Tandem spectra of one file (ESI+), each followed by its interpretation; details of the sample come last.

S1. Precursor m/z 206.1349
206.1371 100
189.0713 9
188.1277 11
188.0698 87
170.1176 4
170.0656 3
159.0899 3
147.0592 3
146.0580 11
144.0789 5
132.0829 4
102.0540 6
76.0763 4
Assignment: Low-mass fragments fit 76.0763 C3H10NO+. It comes off at 83 s.

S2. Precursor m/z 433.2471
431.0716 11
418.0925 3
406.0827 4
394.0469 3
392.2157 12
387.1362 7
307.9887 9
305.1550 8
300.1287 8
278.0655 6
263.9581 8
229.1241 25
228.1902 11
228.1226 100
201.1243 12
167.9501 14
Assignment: Tentatively Dexpanthenol, CC(C)(CO)C(O)C(=O)NCCCO (C9H19NO4, [2M+Na]+). Another ion of the same compound would help confirm this. Estimated probability 0.57. It comes off at 115 s.
Peak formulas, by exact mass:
305.1550 C12H26NaO7+ loss of C6H12N2O

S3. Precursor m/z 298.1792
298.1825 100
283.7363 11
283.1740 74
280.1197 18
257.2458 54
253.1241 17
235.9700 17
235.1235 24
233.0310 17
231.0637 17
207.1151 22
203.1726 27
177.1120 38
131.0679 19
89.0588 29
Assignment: Mass differences fit C3H9NO2 to 207.1151. Low-mass fragments fit 89.0588 C4H9O2+. It comes off at 113 s.

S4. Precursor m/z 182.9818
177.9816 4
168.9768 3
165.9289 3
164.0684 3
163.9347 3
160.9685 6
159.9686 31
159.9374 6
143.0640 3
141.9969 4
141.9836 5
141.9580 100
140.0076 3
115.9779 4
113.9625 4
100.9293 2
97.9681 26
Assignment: Reads as inorganic or metal-containing ion. Estimated probability 0.80. It comes off at 71 s.

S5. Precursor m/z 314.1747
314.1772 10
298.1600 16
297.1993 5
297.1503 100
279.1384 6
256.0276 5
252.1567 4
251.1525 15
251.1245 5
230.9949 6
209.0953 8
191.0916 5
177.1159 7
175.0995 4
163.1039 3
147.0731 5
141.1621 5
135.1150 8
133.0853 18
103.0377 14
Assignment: Ion formula C19H24NO3+; adduct and structure open. A better scan would help confirm this. Estimated probability 0.96. It comes off at 130 s.
Peak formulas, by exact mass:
103.0377 C4H7O3+
135.1150 C10H15+ loss of C9H9NO3
209.0953 C15H13O+ loss of C4H11NO2
279.1384 C19H19O2+ loss of H2O + NH3
297.1503 C19H21O3+ loss of NH3
314.1772 C19H24NO3+ precursor

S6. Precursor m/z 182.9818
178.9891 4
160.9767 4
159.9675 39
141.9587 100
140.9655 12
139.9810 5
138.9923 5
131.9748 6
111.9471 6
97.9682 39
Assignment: Reads as inorganic or metal-containing ion. Estimated probability 0.80. It comes off at 96 s.

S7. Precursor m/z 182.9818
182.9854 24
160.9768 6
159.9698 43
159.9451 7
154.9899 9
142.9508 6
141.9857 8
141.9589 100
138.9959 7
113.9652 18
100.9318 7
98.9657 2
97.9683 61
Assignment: Reads as inorganic or metal-containing ion. Estimated probability 0.80. It comes off at 83 s.

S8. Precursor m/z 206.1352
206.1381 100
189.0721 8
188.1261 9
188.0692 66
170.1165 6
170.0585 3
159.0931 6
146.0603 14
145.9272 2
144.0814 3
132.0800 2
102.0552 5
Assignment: Mass differences fit H2O to 188.1261. It comes off at 82 s.

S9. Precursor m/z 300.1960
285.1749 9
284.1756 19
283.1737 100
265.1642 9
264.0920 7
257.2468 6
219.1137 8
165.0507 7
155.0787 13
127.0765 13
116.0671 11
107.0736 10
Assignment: Tentative composition C19H26NO2+. It comes off at 120 s.

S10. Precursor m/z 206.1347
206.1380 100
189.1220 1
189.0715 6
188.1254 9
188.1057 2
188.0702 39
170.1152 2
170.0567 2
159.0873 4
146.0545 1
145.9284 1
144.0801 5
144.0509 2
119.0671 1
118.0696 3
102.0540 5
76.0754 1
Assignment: Mass differences fit H2O to 188.1254. It comes off at 88 s.

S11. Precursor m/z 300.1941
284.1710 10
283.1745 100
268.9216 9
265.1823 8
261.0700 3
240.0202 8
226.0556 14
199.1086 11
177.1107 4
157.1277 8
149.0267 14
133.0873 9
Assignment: Tentative composition C19H26NO2+. A better scan would help confirm this. Some main peaks are unassigned, so the spectrum may be mixed. It comes off at 118 s.

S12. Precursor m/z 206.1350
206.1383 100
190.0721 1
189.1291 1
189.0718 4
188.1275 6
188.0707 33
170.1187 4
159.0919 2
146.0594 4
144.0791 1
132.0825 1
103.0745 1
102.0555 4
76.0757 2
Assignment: No annotation. It comes off at 78 s.

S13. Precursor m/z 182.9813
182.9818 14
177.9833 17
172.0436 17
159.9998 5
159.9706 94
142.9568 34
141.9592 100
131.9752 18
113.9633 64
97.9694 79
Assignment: Reads as inorganic or metal-containing ion. Estimated probability 0.80. It comes off at 133 s.

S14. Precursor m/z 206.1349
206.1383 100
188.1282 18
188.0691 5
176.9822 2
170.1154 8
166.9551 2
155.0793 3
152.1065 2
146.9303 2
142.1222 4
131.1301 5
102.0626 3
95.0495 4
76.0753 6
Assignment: Mass differences fit 2 H2O to 170.1154. It comes off at 102 s.

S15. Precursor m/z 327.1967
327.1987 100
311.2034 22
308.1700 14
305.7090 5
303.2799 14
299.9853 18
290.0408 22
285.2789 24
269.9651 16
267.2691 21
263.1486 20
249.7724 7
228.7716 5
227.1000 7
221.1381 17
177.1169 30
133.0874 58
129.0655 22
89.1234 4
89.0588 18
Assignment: Tentative composition C18H31O3S+. A better scan would help confirm this. It comes off at 134 s.

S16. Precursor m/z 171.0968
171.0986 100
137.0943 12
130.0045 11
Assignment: Ion formula C7H16NaO3+; adduct and structure open. Another ion of the same compound would help confirm this. It comes off at 127 s.

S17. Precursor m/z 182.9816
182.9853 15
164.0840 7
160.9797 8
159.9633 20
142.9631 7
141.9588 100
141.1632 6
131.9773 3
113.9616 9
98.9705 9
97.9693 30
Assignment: Reads as inorganic or metal-containing ion. A better scan would help confirm this. Estimated probability 0.78. It comes off at 134 s.

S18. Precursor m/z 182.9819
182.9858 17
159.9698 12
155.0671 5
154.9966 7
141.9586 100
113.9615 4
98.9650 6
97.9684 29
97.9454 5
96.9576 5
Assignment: Reads as inorganic or metal-containing ion. A better scan would help confirm this. Estimated probability 0.78. It comes off at 102 s.

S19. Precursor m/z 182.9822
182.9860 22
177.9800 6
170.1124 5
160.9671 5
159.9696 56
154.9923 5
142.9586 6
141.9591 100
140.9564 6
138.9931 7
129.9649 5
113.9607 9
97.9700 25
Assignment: Reads as inorganic or metal-containing ion. Estimated probability 0.80. It comes off at 100 s.

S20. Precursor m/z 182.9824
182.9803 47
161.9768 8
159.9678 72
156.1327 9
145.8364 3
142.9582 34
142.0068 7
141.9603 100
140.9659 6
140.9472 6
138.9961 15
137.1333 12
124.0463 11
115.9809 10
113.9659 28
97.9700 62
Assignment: Reads as inorganic or metal-containing ion. Estimated probability 0.80. It comes off at 98 s.

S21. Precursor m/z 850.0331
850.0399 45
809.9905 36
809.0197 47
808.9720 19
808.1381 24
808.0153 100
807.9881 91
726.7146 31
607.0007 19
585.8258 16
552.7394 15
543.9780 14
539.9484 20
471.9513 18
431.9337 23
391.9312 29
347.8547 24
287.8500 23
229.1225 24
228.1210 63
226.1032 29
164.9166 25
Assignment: Mass differences fit C2H2O to 808.0153, C3H6 to 807.9881. It comes off at 92 s.

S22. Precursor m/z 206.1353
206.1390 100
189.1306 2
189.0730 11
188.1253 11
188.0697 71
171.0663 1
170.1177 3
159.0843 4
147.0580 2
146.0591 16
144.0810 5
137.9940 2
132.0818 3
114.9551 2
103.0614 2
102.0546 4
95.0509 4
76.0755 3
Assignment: Mass differences fit H2O to 188.1253. It comes off at 87 s.

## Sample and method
Organism or sample type: Homo sapiens
Mass spectrometer: maXis
Preparation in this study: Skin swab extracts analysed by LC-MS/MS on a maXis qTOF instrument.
Sample metadata: material: skin swab extract
Dataset: skin swabs
